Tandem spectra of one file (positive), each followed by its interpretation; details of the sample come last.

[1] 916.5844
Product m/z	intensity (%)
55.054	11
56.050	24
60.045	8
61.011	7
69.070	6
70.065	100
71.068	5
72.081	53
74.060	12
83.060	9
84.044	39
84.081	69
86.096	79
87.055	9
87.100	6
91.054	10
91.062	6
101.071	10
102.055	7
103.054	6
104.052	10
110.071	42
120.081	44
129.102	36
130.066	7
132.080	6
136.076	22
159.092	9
Small ions: 159.092 C10H11N2+, 136.076 C8H10NO+, 132.080 C9H10N+, 130.066 C9H8N+, 110.071 C5H8N3+, 103.054 C8H7+, 102.055 C4H8NO2+, 101.071 C4H9N2O+, 91.054 C7H7+, 87.055 C3H7N2O+, 86.096 C5H12N+, 84.081 C5H10N+, 84.044 C4H6NO+, 83.060 C4H7N2+, 74.060 C3H8NO+, 72.081 C4H10N+, 70.065 C4H8N+, 69.070 C5H9+, 60.045 C2H6NO+, 56.050 C3H6N+, 55.054 C4H7+. Commonly read as 136.076 (tyrosine immonium), 110.071 (histidine immonium), 86.096 (leucine or isoleucine immonium), though other structures fit. Elutes at 319 s.

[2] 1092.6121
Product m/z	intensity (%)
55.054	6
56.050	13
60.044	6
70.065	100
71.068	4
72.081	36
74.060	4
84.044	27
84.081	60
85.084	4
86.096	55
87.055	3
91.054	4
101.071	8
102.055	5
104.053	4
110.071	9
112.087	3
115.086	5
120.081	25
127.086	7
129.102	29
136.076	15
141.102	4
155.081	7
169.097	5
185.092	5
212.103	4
Small ions: 169.097 C8H13N2O2+, 155.081 C7H11N2O2+, 136.076 C8H10NO+, 127.086 C6H11N2O+, 115.086 C5H11N2O+, 110.071 C5H8N3+, 102.055 C4H8NO2+, 101.071 C4H9N2O+, 86.096 C5H12N+, 84.081 C5H10N+, 84.044 C4H6NO+, 72.081 C4H10N+, 70.065 C4H8N+, 60.044 C2H6NO+, 56.050 C3H6N+, 55.054 C4H7+. Commonly read as 86.096 (leucine or isoleucine immonium), 84.081 (lysine or pipecolate immonium), 84.044 (glutamate or glutamine fragment), though other structures fit. Elutes at 325 s.

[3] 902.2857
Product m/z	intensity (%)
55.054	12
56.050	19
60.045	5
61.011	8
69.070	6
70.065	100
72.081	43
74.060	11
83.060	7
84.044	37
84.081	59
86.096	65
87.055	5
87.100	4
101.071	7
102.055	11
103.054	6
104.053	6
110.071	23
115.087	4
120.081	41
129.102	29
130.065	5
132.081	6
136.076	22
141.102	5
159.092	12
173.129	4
Small ions: 159.092 C10H11N2+, 136.076 C8H10NO+, 132.081 C9H10N+, 110.071 C5H8N3+, 103.054 C8H7+, 102.055 C4H8NO2+, 101.071 C4H9N2O+, 87.055 C3H7N2O+, 86.096 C5H12N+, 84.081 C5H10N+, 84.044 C4H6NO+, 83.060 C4H7N2+, 74.060 C3H8NO+, 72.081 C4H10N+, 70.065 C4H8N+, 69.070 C5H9+, 60.045 C2H6NO+, 56.050 C3H6N+, 55.054 C4H7+. Commonly read as 136.076 (tyrosine immonium), 110.071 (histidine immonium), 86.096 (leucine or isoleucine immonium), though other structures fit. Elutes at 318 s.

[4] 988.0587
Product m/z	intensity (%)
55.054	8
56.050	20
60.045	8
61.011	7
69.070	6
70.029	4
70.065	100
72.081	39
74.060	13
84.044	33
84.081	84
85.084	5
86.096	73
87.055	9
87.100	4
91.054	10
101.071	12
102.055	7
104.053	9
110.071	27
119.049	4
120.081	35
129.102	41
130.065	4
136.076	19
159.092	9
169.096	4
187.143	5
Small ions: 159.092 C10H11N2+, 136.076 C8H10NO+, 110.071 C5H8N3+, 102.055 C4H8NO2+, 101.071 C4H9N2O+, 91.054 C7H7+, 87.055 C3H7N2O+, 86.096 C5H12N+, 84.081 C5H10N+, 84.044 C4H6NO+, 74.060 C3H8NO+, 72.081 C4H10N+, 70.065 C4H8N+, 69.070 C5H9+, 60.045 C2H6NO+, 56.050 C3H6N+, 55.054 C4H7+. Commonly read as 136.076 (tyrosine immonium), 110.071 (histidine immonium), 86.096 (leucine or isoleucine immonium), though other structures fit. Elutes at 322 s.

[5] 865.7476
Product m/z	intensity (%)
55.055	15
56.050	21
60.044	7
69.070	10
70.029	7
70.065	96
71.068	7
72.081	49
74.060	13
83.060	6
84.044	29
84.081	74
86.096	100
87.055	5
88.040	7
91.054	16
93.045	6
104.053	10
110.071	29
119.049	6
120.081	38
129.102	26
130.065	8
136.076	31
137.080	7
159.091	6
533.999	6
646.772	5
Small ions: 159.091 C10H11N2+, 136.076 C8H10NO+, 130.065 C9H8N+, 110.071 C5H8N3+, 93.045 C5H5N2+, 91.054 C7H7+, 88.040 C3H6NO2+, 87.055 C3H7N2O+, 86.096 C5H12N+, 84.081 C5H10N+, 84.044 C4H6NO+, 83.060 C4H7N2+, 74.060 C3H8NO+, 72.081 C4H10N+, 70.065 C4H8N+, 70.029 C3H4NO+, 69.070 C5H9+, 60.044 C2H6NO+, 56.050 C3H6N+, 55.055 C4H7+. Commonly read as 136.076 (tyrosine immonium), 110.071 (histidine immonium), 91.054 (benzyl or tropylium), though other structures fit. Elutes at 334 s.

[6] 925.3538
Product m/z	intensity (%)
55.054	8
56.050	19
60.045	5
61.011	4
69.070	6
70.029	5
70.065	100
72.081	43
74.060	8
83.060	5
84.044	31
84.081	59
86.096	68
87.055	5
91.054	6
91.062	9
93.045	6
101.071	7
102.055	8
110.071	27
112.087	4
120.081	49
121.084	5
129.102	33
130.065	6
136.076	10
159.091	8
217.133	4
Small ions: 159.091 C10H11N2+, 136.076 C8H10NO+, 130.065 C9H8N+, 110.071 C5H8N3+, 102.055 C4H8NO2+, 101.071 C4H9N2O+, 93.045 C5H5N2+, 91.054 C7H7+, 87.055 C3H7N2O+, 86.096 C5H12N+, 84.081 C5H10N+, 84.044 C4H6NO+, 83.060 C4H7N2+, 74.060 C3H8NO+, 72.081 C4H10N+, 70.065 C4H8N+, 70.029 C3H4NO+, 69.070 C5H9+, 60.045 C2H6NO+, 56.050 C3H6N+, 55.054 C4H7+. Commonly read as 110.071 (histidine immonium), 86.096 (leucine or isoleucine immonium), 84.081 (lysine or pipecolate immonium), though other structures fit. Elutes at 321 s.

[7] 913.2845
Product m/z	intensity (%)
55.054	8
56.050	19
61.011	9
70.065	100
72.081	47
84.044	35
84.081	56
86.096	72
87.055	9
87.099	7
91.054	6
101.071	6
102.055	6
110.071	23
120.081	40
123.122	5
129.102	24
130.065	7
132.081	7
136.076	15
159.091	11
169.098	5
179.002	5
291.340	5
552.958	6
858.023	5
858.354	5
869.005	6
Small ions: 159.091 C10H11N2+, 136.076 C8H10NO+, 132.081 C9H10N+, 130.065 C9H8N+, 110.071 C5H8N3+, 102.055 C4H8NO2+, 101.071 C4H9N2O+, 91.054 C7H7+, 87.055 C3H7N2O+, 86.096 C5H12N+, 84.081 C5H10N+, 84.044 C4H6NO+, 72.081 C4H10N+, 70.065 C4H8N+, 56.050 C3H6N+, 55.054 C4H7+. Commonly read as 136.076 (tyrosine immonium), 110.071 (histidine immonium), 86.096 (leucine or isoleucine immonium), though other structures fit. Elutes at 322 s.

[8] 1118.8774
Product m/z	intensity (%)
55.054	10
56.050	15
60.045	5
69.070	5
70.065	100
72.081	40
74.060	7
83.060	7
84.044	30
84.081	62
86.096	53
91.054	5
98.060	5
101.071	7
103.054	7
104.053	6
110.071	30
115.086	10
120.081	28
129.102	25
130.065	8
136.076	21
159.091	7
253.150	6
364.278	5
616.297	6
Small ions: 159.091 C10H11N2+, 136.076 C8H10NO+, 130.065 C9H8N+, 115.086 C5H11N2O+, 110.071 C5H8N3+, 103.054 C8H7+, 101.071 C4H9N2O+, 98.060 C5H8NO+, 91.054 C7H7+, 86.096 C5H12N+, 84.081 C5H10N+, 84.044 C4H6NO+, 83.060 C4H7N2+, 74.060 C3H8NO+, 72.081 C4H10N+, 70.065 C4H8N+, 69.070 C5H9+, 60.045 C2H6NO+, 56.050 C3H6N+, 55.054 C4H7+. Commonly read as 136.076 (tyrosine immonium), 110.071 (histidine immonium), 86.096 (leucine or isoleucine immonium), though other structures fit. Elutes at 326 s.

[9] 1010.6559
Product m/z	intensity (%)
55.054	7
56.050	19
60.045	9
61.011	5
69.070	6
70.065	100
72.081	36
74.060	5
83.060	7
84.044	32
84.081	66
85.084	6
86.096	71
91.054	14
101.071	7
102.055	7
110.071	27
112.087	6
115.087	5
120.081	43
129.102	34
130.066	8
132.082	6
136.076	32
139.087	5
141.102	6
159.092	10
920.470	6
Small ions: 159.092 C10H11N2+, 141.102 C7H13N2O+, 136.076 C8H10NO+, 130.066 C9H8N+, 115.087 C5H11N2O+, 110.071 C5H8N3+, 102.055 C4H8NO2+, 101.071 C4H9N2O+, 91.054 C7H7+, 86.096 C5H12N+, 84.081 C5H10N+, 84.044 C4H6NO+, 83.060 C4H7N2+, 74.060 C3H8NO+, 72.081 C4H10N+, 70.065 C4H8N+, 69.070 C5H9+, 60.045 C2H6NO+, 56.050 C3H6N+, 55.054 C4H7+. Commonly read as 136.076 (tyrosine immonium), 110.071 (histidine immonium), 86.096 (leucine or isoleucine immonium), though other structures fit. Elutes at 326 s.

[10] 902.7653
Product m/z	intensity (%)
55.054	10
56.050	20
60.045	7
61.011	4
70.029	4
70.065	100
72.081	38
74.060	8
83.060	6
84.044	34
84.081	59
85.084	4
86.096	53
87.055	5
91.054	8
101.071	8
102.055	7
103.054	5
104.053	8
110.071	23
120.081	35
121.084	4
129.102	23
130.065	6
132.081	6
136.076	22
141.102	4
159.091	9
Small ions: 159.091 C10H11N2+, 136.076 C8H10NO+, 132.081 C9H10N+, 130.065 C9H8N+, 110.071 C5H8N3+, 102.055 C4H8NO2+, 101.071 C4H9N2O+, 91.054 C7H7+, 86.096 C5H12N+, 84.081 C5H10N+, 84.044 C4H6NO+, 83.060 C4H7N2+, 74.060 C3H8NO+, 72.081 C4H10N+, 70.065 C4H8N+, 60.045 C2H6NO+, 56.050 C3H6N+, 55.054 C4H7+. Commonly read as 136.076 (tyrosine immonium), 110.071 (histidine immonium), 86.096 (leucine or isoleucine immonium), though other structures fit. Elutes at 321 s.

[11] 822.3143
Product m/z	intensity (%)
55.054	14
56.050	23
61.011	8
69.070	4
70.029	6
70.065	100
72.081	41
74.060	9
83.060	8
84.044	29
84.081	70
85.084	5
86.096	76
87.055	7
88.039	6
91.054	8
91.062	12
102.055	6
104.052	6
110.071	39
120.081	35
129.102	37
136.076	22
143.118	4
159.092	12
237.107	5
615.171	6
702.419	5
Small ions: 159.092 C10H11N2+, 136.076 C8H10NO+, 110.071 C5H8N3+, 102.055 C4H8NO2+, 91.054 C7H7+, 88.039 C3H6NO2+, 87.055 C3H7N2O+, 86.096 C5H12N+, 84.081 C5H10N+, 84.044 C4H6NO+, 83.060 C4H7N2+, 74.060 C3H8NO+, 72.081 C4H10N+, 70.065 C4H8N+, 70.029 C3H4NO+, 56.050 C3H6N+, 55.054 C4H7+. Commonly read as 136.076 (tyrosine immonium), 110.071 (histidine immonium), 86.096 (leucine or isoleucine immonium), though other structures fit. Elutes at 322 s.

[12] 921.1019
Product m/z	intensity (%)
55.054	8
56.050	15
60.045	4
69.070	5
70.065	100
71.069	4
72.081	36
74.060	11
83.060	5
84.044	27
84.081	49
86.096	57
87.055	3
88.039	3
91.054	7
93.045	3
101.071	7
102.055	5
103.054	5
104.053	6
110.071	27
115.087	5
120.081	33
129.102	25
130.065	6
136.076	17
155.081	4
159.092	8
Small ions: 159.092 C10H11N2+, 136.076 C8H10NO+, 130.065 C9H8N+, 115.087 C5H11N2O+, 110.071 C5H8N3+, 103.054 C8H7+, 101.071 C4H9N2O+, 91.054 C7H7+, 86.096 C5H12N+, 84.081 C5H10N+, 84.044 C4H6NO+, 83.060 C4H7N2+, 74.060 C3H8NO+, 72.081 C4H10N+, 70.065 C4H8N+, 69.070 C5H9+, 56.050 C3H6N+, 55.054 C4H7+. Commonly read as 136.076 (tyrosine immonium), 110.071 (histidine immonium), 86.096 (leucine or isoleucine immonium), though other structures fit. Elutes at 319 s.

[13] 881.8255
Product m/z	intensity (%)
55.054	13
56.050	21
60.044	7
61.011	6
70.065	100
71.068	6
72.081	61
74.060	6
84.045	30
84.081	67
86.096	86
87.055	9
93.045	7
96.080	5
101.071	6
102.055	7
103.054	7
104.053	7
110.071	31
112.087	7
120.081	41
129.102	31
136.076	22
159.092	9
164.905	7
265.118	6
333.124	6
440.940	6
Small ions: 159.092 C10H11N2+, 136.076 C8H10NO+, 112.087 C5H10N3+, 110.071 C5H8N3+, 103.054 C8H7+, 102.055 C4H8NO2+, 101.071 C4H9N2O+, 96.080 C6H10N+, 93.045 C5H5N2+, 87.055 C3H7N2O+, 86.096 C5H12N+, 84.081 C5H10N+, 84.045 C4H6NO+, 74.060 C3H8NO+, 72.081 C4H10N+, 70.065 C4H8N+, 60.044 C2H6NO+, 56.050 C3H6N+, 55.054 C4H7+. Commonly read as 136.076 (tyrosine immonium), 110.071 (histidine immonium), 86.096 (leucine or isoleucine immonium), though other structures fit. Elutes at 332 s.

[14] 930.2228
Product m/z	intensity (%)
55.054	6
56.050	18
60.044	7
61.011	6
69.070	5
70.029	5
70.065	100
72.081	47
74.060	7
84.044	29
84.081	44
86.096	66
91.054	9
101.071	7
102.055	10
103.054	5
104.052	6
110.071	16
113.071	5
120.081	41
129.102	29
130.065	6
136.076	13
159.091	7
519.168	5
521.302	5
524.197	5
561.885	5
Small ions: 159.091 C10H11N2+, 136.076 C8H10NO+, 130.065 C9H8N+, 113.071 C5H9N2O+, 110.071 C5H8N3+, 102.055 C4H8NO2+, 101.071 C4H9N2O+, 91.054 C7H7+, 86.096 C5H12N+, 84.081 C5H10N+, 84.044 C4H6NO+, 74.060 C3H8NO+, 72.081 C4H10N+, 70.065 C4H8N+, 70.029 C3H4NO+, 60.044 C2H6NO+, 56.050 C3H6N+, 55.054 C4H7+. Commonly read as 110.071 (histidine immonium), 86.096 (leucine or isoleucine immonium), 84.081 (lysine or pipecolate immonium), though other structures fit. Elutes at 320 s.

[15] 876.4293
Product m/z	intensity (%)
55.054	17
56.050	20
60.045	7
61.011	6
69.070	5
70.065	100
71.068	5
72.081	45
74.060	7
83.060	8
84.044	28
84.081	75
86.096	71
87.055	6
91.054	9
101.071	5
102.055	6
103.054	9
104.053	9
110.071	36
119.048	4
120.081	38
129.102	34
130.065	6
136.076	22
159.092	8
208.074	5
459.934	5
Small ions: 159.092 C10H11N2+, 136.076 C8H10NO+, 130.065 C9H8N+, 110.071 C5H8N3+, 103.054 C8H7+, 102.055 C4H8NO2+, 91.054 C7H7+, 87.055 C3H7N2O+, 86.096 C5H12N+, 84.081 C5H10N+, 84.044 C4H6NO+, 83.060 C4H7N2+, 74.060 C3H8NO+, 72.081 C4H10N+, 70.065 C4H8N+, 69.070 C5H9+, 60.045 C2H6NO+, 56.050 C3H6N+, 55.054 C4H7+. Commonly read as 136.076 (tyrosine immonium), 110.071 (histidine immonium), 86.096 (leucine or isoleucine immonium), though other structures fit. Elutes at 323 s.

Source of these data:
Source: Mus musculus
Instrument: Q Exactive
Run details: extract: 70% methanol; material: liver
Study: BAAT knockout mouse metabolome
